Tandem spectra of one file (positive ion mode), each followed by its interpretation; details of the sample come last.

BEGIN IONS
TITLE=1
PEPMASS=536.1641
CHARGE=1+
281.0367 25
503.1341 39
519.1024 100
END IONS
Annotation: Likely siloxane background ion. This scan alone may not settle the call. Observed at 3224 s.

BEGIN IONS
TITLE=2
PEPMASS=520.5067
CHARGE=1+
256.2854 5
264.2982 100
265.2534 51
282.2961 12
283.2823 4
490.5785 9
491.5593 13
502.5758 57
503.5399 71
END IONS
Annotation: The ion is C34H66NO2+. This scan alone may not settle the call. Much of the strong signal is not assigned to this ion. Observed at 3277 s.

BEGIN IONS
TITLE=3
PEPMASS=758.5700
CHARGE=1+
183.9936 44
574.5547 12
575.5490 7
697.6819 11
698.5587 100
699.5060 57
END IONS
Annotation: Ion formula probably C42H81NO8P+. This scan alone may not settle the call. Observed at 3280 s.

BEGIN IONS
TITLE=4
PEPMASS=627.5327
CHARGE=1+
91.0543 42 C7H7+
93.0699 23 C7H9+
95.0856 61 C7H11+
97.0648 7 C6H9O+
97.1012 19 C7H13+
105.0699 32 C8H9+
107.0856 14 C8H11+
109.1012 33 C8H13+
111.1169 8 C8H15+
117.0699 12 C9H9+
119.0855 43 C9H11+
121.1011 15 C9H13+
123.1167 17 C9H15+
129.0697 6 C10H9+
131.0854 15 C10H11+
133.1011 31 C10H13+
135.1168 7 C10H15+
137.1324 7 C10H17+
143.0852 6 C11H11+
145.1012 9 C11H13+
147.1168 14 C11H15+
157.1010 8 C12H13+
161.1323 6 C12H17+
171.1166 8 C13H15+
203.1790 23 C15H23+
341.3048 100 C21H41O3+
395.3153 10 C24H43O4+
627.5340 18 C41H71O4+ (precursor)
END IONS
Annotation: Ion formula probably C41H71O4+. Observed at 3345 s.

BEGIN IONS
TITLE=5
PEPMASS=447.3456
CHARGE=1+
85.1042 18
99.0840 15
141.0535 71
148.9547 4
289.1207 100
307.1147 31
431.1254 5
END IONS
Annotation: Ion formula probably C28H47O4+. This scan alone may not settle the call. Much of the strong signal is not assigned to this ion. Observed at 3360 s.

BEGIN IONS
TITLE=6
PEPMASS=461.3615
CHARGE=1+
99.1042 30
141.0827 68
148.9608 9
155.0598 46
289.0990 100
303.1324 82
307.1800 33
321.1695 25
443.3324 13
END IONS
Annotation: The ion is C29H49O4+. This scan alone may not settle the call. Much of the strong signal is not assigned to this ion. Observed at 3247 s.

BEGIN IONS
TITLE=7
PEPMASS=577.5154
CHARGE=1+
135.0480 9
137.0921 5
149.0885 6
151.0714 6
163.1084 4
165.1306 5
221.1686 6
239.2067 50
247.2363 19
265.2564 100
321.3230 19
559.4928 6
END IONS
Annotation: The ion is C37H69O4+. This scan alone may not settle the call. Observed at 3309 s.

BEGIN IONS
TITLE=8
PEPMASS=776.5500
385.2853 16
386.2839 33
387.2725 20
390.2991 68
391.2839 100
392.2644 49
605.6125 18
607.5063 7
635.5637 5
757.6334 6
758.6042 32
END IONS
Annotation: Ion formula probably C45H77NO7P+. The selected precursor is its M+2 isotope peak. Observed at 3221 s.

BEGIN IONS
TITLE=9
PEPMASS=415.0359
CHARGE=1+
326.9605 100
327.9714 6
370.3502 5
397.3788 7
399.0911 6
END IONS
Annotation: Likely inorganic or metal-containing ion. This scan alone may not settle the call. Observed at 3229 s.

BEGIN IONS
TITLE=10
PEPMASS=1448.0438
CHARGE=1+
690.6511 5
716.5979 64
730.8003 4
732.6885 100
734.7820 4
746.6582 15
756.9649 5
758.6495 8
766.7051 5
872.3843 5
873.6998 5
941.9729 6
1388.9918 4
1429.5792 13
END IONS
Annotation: Ion formula probably C82H149N2O14P2+. This ion alone may not settle the call. Much of the strong signal is not assigned to this ion. Observed at 3245 s.

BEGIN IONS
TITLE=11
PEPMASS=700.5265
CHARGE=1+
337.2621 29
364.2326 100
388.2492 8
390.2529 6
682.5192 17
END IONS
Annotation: The ion is C39H75NO7P+. This scan alone may not settle the call. Observed at 3274 s.

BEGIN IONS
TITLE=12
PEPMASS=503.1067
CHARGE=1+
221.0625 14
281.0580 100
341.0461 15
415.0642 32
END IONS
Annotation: Likely siloxane background ion. This scan alone may not settle the call. Observed at 3229 s.

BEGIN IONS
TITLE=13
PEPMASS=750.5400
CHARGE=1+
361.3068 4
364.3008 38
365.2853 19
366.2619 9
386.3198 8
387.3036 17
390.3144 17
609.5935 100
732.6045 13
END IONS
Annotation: Ion formula probably C43H77NO7P+. This scan alone may not settle the call. Much of the strong signal is not assigned to this ion. Observed at 3255 s.

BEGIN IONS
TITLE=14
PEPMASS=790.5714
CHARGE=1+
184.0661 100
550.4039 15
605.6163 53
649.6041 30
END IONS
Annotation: Ion formula probably C44H82NNaO7P+. This ion alone may not settle the call. Observed at 3219 s.

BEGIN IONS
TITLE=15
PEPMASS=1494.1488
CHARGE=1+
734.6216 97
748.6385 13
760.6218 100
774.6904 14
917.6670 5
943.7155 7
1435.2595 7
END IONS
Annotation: Ion formula probably C80H164N2NaO16P2+. This ion alone may not settle the call. Much of the strong signal is not assigned to this ion. Observed at 3354 s.

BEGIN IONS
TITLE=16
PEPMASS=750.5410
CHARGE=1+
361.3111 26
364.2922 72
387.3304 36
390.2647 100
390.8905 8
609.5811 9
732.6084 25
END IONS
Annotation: Ion formula probably C43H77NO7P+. This scan alone may not settle the call. Observed at 3314 s.

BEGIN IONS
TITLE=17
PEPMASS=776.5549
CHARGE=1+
184.0714 22
361.3087 4 C24H41O2+
364.3237 22
387.3362 36
388.2825 8
389.4569 4
390.3148 100
391.2934 5
413.3472 12
416.3212 21
635.6328 12
716.5989 8
717.5934 5
758.6456 33
END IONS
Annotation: Ion formula probably C45H79NO7P+. This scan alone may not settle the call. Observed at 3347 s.

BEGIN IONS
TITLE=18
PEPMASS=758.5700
184.0357 100 C8H8O5+•
574.5603 8
575.5577 4
697.6128 5
698.5486 57 C40H77NO6P+ (C2H4O2 lost)
699.5276 37
END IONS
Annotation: Ion C42H81NO8P+, likely [M+H]+ of C42H80NO8P; structure open. Class: Glycerophospholipids. This scan alone may not settle the call. Observed at 3343 s.

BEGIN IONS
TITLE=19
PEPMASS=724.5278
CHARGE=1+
361.2387 32 C22H33O4+
364.2159 100 C21H33O3P+•
388.2231 4 C19H35NO5P+
679.4750 24
706.5225 17
END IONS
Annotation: A weak lead: PE 36:3, C41H76NO8P, [M+H-H2O]+. Observed at 3227 s.

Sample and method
Source: Mus musculus
MS platform: LTQ Orbitrap Velos
Method: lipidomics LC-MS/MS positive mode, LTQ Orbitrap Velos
Material: lung
Treatment: mock infection (PBS)
Time: 1 days
Data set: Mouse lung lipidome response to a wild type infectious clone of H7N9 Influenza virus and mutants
